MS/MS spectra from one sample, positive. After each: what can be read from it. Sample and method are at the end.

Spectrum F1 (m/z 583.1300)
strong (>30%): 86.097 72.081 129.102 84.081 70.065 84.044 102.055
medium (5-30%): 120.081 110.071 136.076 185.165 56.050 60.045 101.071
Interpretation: By mass alone: 136.076 C8H10NO+, 129.102 C6H13N2O+, 120.081 C8H10N+, 110.071 C5H8N3+, 102.055 C4H8NO2+, 101.071 C4H9N2O+, 86.097 C5H12N+, 84.081 C5H10N+, 84.044 C4H6NO+, 72.081 C4H10N+, 70.065 C4H8N+, 60.045 C2H6NO+, 56.050 C3H6N+. No formula scored well. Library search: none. It comes off at 3.8 min.

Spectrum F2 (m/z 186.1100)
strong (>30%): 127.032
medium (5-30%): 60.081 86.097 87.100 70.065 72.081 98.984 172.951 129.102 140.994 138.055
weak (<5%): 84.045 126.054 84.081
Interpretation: By mass alone: 86.097 C5H12N+, 72.081 C4H10N+, 60.081 C3H10N+. No formula scored well. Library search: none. It comes off at 0.4 min.

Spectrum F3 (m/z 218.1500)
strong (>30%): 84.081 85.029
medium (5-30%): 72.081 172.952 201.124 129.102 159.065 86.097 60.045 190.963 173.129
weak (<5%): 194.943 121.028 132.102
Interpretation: Composition C9H20N3O3+; not identified further. Class: Carboxylic acids and derivatives. A better scan would help confirm this. It comes off at 0.5 min.
Assigned peaks: 60.045 = C2H6NO+ (C7H14N2O2 lost); 72.081 = C4H10N+ (C5H10N2O3 lost); 84.081 = C5H10N+ (C4H10N2O3 lost); 85.029 = C4H5O2+ (C5H15N3O lost); 86.097 = C5H12N+ (C4H8N2O3 lost); 129.102 = C6H13N2O+ (C3H7NO2 lost); 173.129 = C8H17N2O2+ (CH3NO lost); 201.124 = C9H17N2O3+ (NH3 lost)

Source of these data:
Organism: Mus musculus
Mass spectrometer: Q Exactive
Run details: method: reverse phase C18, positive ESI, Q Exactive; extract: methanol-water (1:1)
Project: ABX 3D Mouse Plates 1-16
